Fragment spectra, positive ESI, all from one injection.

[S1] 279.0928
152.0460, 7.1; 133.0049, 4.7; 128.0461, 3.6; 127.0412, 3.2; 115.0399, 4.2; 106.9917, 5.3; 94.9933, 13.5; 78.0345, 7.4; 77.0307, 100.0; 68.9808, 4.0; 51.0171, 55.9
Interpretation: Ion formula probably C8H15N4O7+. A better scan would help confirm this. Some main peaks are unassigned, so the spectrum may be mixed. tR 115 s.

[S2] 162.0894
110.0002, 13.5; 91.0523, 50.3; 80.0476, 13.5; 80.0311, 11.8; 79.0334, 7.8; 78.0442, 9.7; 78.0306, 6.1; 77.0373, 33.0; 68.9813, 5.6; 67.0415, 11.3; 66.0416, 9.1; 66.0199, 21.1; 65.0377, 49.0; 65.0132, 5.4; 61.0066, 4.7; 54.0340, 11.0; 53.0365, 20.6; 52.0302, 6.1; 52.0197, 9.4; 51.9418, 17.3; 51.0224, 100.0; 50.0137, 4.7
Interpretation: Ion C10H12NO+, likely [M+H]+ of C10H11NO; structure open. A better scan would help confirm this. tR 95 s.
Fragment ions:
  51.0224 C4H3+
  54.0340 C3H4N+
  65.0377 C5H5+
  77.0373 C6H5+
  80.0476 C5H6N+
  91.0523 C7H7+

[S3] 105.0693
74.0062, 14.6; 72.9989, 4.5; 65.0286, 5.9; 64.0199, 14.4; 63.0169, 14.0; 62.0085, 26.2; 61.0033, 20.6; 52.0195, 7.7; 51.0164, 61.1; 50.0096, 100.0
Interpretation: Ion formula C8H9+; adduct and structure open. Some main peaks are unassigned, so the spectrum may be mixed. tR 112 s.

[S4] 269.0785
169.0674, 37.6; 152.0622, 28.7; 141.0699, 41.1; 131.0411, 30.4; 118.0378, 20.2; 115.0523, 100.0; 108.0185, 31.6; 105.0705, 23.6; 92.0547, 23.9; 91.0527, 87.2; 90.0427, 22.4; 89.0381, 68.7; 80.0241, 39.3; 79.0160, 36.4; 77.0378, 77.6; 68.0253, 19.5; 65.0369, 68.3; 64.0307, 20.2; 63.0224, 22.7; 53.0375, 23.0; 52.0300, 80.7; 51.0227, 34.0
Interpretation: Fragments with one fitting formula: 141.0699 C11H9+. tR 106 s.

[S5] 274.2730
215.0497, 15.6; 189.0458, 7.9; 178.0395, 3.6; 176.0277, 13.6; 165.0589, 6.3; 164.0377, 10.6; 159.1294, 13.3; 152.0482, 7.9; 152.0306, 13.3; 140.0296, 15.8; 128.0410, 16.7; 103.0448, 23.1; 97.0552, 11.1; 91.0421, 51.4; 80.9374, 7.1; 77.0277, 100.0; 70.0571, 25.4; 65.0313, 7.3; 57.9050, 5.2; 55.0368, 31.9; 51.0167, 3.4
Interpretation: Ion formula C16H36NO2+; adduct and structure open. A better scan would help confirm this. Some main peaks are unassigned, so the spectrum may be mixed. tR 114 s.

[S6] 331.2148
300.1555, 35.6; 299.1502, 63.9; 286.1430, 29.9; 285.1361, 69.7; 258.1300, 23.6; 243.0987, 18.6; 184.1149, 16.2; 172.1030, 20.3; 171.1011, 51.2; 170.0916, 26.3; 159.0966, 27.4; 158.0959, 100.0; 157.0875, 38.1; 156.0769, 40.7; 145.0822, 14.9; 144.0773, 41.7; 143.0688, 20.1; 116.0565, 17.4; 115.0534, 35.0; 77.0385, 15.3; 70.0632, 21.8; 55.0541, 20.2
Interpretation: Ion formula probably C23H27N2+. A better scan would help confirm this. Some main peaks are unassigned, so the spectrum may be mixed. tR 104 s.

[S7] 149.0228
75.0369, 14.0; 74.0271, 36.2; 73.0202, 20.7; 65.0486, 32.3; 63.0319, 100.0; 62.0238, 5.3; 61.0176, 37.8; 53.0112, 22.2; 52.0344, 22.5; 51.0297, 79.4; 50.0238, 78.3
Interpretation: Ion formula probably C8H5O3+. Some main peaks are unassigned, so the spectrum may be mixed. tR 120 s.

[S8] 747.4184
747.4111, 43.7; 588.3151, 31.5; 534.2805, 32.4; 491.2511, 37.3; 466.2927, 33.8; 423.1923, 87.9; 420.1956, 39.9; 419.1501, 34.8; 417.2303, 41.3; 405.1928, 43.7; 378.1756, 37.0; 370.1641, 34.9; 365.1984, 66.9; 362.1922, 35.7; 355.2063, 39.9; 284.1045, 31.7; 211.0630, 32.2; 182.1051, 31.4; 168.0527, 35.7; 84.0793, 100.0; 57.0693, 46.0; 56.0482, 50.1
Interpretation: Fragments with one fitting formula: 84.0793 C5H10N+, 57.0693 C4H9+, 56.0482 C3H6N+. tR 100 s.

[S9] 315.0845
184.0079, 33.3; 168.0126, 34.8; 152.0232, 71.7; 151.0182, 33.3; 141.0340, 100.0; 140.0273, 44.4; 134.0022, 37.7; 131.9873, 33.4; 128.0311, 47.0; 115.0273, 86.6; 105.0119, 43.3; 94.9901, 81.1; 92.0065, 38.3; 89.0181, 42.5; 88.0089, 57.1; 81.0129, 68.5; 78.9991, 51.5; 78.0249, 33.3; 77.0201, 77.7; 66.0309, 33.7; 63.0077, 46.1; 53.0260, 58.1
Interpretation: Ion formula C17H15O6+; adduct and structure open. A better scan would help confirm this. Some main peaks are unassigned, so the spectrum may be mixed. tR 91 s.

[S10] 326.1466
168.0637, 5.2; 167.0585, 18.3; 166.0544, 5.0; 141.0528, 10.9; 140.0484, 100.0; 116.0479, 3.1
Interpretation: Ion C18H20N3O3+, likely [M+H]+ of C18H19N3O3; structure open. tR 107 s.
Fragment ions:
  140.0484 C10H6N+
  167.0585 C11H7N2+
Possible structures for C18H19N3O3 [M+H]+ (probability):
  CC(C)CC(NC(=O)c1cc2c(cn1)[nH]c1ccccc12)C(=O)O (7%)
  CCC(C)C(NC(=O)c1cc2c(cn1)[nH]c1ccccc12)C(=O)O (7%)
  other (86%)

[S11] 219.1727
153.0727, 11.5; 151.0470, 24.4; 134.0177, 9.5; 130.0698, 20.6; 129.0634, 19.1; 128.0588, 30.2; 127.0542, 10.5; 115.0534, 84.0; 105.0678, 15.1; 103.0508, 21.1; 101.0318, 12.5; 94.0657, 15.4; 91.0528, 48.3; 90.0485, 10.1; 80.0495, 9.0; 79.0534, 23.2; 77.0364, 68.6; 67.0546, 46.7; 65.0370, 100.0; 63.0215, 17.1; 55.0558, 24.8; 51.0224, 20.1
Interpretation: Ion C15H23O+, likely [M+H]+ of C15H22O; structure open. A better scan would help confirm this. tR 106 s.
Fragment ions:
  51.0224 C4H3+
  63.0215 C5H3+
  65.0370 C5H5+
  67.0546 C5H7+
  79.0534 C6H7+
  91.0528 C7H7+
  115.0534 C9H7+

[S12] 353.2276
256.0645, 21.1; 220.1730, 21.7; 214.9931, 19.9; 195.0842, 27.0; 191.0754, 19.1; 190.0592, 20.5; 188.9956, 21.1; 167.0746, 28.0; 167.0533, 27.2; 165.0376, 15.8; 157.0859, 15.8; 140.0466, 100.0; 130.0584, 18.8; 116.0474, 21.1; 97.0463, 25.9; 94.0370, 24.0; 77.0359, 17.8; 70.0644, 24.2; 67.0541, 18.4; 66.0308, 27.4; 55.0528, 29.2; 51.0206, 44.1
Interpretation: Fragments with one fitting formula: 70.0644 C4H8N+, 55.0528 C4H7+. tR 106 s.

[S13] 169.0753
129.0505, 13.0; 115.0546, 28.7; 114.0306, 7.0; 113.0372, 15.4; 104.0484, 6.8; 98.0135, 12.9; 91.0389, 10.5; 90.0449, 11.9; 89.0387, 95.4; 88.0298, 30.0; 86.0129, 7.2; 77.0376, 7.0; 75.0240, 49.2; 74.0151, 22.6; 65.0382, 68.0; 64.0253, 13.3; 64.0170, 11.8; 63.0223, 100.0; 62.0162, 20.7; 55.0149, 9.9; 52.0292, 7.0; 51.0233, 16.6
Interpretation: Tentatively Norharman, c1ccc2c(c1)[nH]c1cnccc12 (C11H8N2, [M+H]+). tR 96 s.
Fragment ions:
  51.0233 C4H3+
  63.0223 C5H3+
  64.0170 C4H2N+
  65.0382 C5H5+
  77.0376 C6H5+
  89.0387 C7H5+
  104.0484 C7H6N+
  113.0372 C9H5+
  115.0546 C9H7+
Possible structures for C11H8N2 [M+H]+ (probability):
  Norharman, c1ccc2c(c1)[nH]c1cnccc12 (52%)
  C1=Cc2c[nH]c3cccc(c23)C=N1 (4%)
  other (44%)

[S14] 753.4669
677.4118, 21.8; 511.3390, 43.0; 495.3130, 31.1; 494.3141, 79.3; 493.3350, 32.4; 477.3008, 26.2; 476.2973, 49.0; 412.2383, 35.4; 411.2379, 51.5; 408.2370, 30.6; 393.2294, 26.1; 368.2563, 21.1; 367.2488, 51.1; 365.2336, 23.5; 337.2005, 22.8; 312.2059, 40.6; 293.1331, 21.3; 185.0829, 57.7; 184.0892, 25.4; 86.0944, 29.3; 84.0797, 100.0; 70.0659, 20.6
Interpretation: Fragments with one fitting formula: 84.0797 C5H10N+, 70.0659 C4H8N+. tR 110 s.

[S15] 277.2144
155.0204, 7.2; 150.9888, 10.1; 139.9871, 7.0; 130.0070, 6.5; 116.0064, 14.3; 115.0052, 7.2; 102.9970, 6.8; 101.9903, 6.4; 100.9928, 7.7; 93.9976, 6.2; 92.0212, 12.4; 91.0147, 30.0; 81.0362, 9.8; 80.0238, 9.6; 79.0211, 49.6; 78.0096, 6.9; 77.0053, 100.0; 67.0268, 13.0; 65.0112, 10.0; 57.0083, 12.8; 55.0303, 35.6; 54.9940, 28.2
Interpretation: Ion formula C18H29O2+; adduct and structure open. A better scan would help confirm this. Some main peaks are unassigned, so the spectrum may be mixed. tR 100 s.

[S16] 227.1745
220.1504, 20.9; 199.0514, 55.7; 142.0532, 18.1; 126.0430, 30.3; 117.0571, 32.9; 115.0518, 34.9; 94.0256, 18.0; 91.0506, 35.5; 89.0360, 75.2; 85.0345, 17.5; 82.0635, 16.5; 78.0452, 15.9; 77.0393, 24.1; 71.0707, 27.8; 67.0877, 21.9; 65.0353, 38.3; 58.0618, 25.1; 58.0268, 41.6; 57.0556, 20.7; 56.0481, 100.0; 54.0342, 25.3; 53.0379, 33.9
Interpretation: Ion formula probably C12H23N2O2+. A better scan would help confirm this. tR 85 s.

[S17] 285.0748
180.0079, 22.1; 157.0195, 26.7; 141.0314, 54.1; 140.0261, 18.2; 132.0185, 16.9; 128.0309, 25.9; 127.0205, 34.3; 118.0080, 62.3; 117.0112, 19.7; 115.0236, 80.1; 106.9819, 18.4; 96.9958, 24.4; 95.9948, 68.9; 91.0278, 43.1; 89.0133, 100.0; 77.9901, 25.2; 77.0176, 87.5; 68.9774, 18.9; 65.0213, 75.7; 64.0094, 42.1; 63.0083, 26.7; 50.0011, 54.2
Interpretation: Ion formula C16H13O5+; adduct and structure open. A better scan would help confirm this. Some main peaks are unassigned, so the spectrum may be mixed. tR 90 s.

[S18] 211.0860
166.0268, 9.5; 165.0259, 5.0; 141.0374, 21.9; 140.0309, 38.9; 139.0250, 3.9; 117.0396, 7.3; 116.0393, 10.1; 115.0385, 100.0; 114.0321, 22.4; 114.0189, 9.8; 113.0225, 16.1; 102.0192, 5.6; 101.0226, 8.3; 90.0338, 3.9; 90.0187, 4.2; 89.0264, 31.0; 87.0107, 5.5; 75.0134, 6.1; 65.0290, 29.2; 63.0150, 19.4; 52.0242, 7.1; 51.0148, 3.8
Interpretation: Ion formula probably C13H11N2O+. A better scan would help confirm this. Some main peaks are unassigned, so the spectrum may be mixed. tR 114 s.

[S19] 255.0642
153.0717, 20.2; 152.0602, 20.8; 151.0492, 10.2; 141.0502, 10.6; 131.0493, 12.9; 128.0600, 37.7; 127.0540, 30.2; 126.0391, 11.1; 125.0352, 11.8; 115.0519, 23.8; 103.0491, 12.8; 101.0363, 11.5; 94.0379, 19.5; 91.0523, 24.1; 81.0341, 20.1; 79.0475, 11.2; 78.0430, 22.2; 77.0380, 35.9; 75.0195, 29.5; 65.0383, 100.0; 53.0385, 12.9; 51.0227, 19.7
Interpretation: [M+H]+ of C15H10O4; a weak lead is Daidzein, O=c1c(-c2ccc(O)cc2)coc2cc(O)ccc12 or something close to it. tR 90 s.
Fragment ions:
  51.0227 C4H3+
  53.0385 C4H5+
  65.0383 C5H5+
  77.0380 C6H5+
  81.0341 C5H5O+
  91.0523 C7H7+
  127.0540 C10H7+
  131.0493 C9H7O+
Possible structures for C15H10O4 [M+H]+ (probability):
  Daidzein, O=c1c(-c2ccc(O)cc2)coc2cc(O)ccc12 (26%)
  other (74%)

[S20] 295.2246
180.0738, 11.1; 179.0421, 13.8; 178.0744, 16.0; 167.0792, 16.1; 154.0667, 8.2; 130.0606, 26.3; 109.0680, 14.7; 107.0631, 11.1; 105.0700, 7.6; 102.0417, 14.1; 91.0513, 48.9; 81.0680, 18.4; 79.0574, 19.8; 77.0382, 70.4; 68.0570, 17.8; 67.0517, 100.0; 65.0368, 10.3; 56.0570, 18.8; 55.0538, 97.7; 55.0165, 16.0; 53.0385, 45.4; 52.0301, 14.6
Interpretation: Ion formula probably C18H31O3+. This ion alone may not settle the call. Some main peaks are unassigned, so the spectrum may be mixed. tR 101 s.

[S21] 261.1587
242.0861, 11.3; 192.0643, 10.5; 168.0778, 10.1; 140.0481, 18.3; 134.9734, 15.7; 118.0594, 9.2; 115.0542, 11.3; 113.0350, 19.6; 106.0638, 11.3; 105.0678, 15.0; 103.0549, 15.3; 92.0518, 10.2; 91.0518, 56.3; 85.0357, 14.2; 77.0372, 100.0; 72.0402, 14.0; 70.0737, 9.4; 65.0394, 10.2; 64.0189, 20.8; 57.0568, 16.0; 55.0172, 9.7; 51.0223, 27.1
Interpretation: Ion formula probably C15H21N2O2+. tR 89 s.
Fragment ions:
  51.0223 C4H3+
  55.0172 C3H3O+
  64.0189 C4H2N+
  65.0394 C5H5+
  77.0372 C6H5+
  103.0549 C8H7+
  106.0638 C7H8N+
  113.0350 C4H5N2O2+
  115.0542 C9H7+
  140.0481 C10H6N+
Possible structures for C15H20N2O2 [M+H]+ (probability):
  fenspiride, OC1=NCC2(CCN(CCc3ccccc3)CC2)O1 (26%)
  other (74%)

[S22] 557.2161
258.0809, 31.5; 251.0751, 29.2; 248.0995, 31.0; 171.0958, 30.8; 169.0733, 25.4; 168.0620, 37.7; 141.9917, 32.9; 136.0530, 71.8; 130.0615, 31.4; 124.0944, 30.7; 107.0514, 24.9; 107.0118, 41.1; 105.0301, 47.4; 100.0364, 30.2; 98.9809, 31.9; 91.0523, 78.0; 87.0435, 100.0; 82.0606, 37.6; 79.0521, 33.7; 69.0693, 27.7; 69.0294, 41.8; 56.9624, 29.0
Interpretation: Fragments with one fitting formula: 87.0435 C4H7O2+, 69.0693 C5H9+. tR 108 s.

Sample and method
Organism or sample type: Antarctic bacteria
MS platform: Agilent QTOF
Run details: medium: ISP2
Data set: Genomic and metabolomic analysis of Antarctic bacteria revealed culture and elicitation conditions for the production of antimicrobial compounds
Keywords: Metabolome, Antarctic, Bacteria
